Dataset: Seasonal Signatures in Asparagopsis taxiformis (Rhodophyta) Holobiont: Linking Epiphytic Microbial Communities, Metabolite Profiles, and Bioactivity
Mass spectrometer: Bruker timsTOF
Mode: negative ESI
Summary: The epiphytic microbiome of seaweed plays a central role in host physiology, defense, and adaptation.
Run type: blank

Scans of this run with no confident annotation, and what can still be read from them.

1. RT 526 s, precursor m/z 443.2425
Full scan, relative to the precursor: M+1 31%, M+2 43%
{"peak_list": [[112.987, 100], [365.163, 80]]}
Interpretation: The ion is C26H35O6-. This scan alone may not settle the call.
Annotated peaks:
- m/z 112.987 C4HO4-
Ranked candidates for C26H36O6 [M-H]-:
- Bufotalin, CC(=O)OC1CC2(O)C3CCC4CC(O)CCC4(C)C3CCC2(C)C1c1ccc(=O)oc1: 0.28
- not listed: 0.72

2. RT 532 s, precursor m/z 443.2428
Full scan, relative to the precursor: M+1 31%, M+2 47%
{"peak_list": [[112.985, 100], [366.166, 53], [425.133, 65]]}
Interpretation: The ion is C26H35O6-. This scan alone may not settle the call. Some main peaks are unassigned, so the spectrum may be mixed.

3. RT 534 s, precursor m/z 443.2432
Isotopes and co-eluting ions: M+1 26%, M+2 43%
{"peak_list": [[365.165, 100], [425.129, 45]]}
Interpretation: The ion is C26H35O6-. This scan alone may not settle the call. Some main peaks are unassigned, so the spectrum may be mixed.

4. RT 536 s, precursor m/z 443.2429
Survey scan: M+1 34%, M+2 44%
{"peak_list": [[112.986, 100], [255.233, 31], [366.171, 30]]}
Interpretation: Ion formula probably C20H40ClO8-. Another ion of the same compound would help confirm this. Some main peaks are unassigned, so the spectrum may be mixed.

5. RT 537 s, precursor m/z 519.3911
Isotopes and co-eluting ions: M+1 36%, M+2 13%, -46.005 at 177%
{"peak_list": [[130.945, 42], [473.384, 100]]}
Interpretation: The ion is C28H55O8-. This scan alone may not settle the call.
Annotated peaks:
- m/z 473.384 C27H53O6-

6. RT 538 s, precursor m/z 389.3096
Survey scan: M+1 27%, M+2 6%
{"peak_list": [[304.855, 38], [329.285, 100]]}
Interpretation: Ion formula probably C22H45O3S-. Another ion of the same compound would help confirm this.

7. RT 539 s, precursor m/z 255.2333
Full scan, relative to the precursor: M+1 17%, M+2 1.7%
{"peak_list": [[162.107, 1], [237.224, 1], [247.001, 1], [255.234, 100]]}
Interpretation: Ion formula probably C16H31O2-. This scan alone may not settle the call.

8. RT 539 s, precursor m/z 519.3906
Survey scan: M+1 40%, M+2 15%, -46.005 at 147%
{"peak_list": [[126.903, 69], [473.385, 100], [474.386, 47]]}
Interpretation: Ion formula probably C28H55O8-. Some main peaks are unassigned, so the spectrum may be mixed.

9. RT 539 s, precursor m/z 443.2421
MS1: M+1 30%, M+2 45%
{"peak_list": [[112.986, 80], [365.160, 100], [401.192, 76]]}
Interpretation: Ion formula probably C20H40ClO8-. Another ion of the same compound would help confirm this. Some main peaks are unassigned, so the spectrum may be mixed.

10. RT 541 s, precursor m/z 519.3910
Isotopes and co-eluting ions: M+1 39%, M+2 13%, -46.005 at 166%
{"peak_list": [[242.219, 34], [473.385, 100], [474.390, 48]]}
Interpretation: The ion is C28H55O8-. This scan alone may not settle the call.
Annotated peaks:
- m/z 473.385 C27H53O6-

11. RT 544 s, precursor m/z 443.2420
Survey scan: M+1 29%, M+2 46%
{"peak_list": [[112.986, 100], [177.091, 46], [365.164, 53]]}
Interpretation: The ion is C26H35O6-. This scan alone may not settle the call. Some main peaks are unassigned, so the spectrum may be mixed.

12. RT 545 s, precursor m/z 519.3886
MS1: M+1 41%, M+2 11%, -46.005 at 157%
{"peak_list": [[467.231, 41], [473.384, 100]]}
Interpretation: Ion formula probably C28H55O8-.
Annotated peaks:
- m/z 473.384 C27H53O6-

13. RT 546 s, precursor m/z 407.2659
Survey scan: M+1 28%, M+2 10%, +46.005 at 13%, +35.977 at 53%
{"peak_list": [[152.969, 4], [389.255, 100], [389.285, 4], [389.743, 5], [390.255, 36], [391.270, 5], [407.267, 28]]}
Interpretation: The ion is C20H39O8-. This scan alone may not settle the call.
Annotated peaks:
- m/z 407.267 precursor
- m/z 389.255 C20H37O7-

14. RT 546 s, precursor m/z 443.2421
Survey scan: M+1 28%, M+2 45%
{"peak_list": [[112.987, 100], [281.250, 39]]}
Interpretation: The ion is C26H35O6-. This scan alone may not settle the call.
Annotated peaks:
- m/z 112.987 C4HO4-
Ranked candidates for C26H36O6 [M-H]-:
- Bufotalin, CC(=O)OC1CC2(O)C3CCC4CC(O)CCC4(C)C3CCC2(C)C1c1ccc(=O)oc1: 0.11
- not listed: 0.89

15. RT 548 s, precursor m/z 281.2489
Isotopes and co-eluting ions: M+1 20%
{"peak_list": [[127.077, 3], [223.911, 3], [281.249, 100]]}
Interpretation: The ion is C18H33O2-. This scan alone may not settle the call.

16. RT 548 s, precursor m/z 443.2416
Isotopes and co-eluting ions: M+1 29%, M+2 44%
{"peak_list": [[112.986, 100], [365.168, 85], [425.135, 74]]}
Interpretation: Ion formula probably C20H40ClO8-. Another ion of the same compound would help confirm this. Some main peaks are unassigned, so the spectrum may be mixed.

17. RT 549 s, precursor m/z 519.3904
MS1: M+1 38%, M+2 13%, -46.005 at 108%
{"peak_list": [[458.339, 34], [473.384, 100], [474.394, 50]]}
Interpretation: Ion formula probably C28H55O8-.
Annotated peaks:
- m/z 473.384 C27H53O6-

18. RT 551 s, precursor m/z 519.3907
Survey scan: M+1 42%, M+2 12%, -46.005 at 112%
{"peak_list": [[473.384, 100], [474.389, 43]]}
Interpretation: Ion formula probably C28H55O8-.
Annotated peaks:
- m/z 473.384 C27H53O6-

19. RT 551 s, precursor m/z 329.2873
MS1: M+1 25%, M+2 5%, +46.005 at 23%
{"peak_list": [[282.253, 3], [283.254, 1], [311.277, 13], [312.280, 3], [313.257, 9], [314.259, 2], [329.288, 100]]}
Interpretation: Ion formula probably C20H41OS-. This scan alone may not settle the call.
Annotated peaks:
- m/z 329.288 precursor
- m/z 313.257 C19H37OS-
- m/z 311.277 C20H39S-
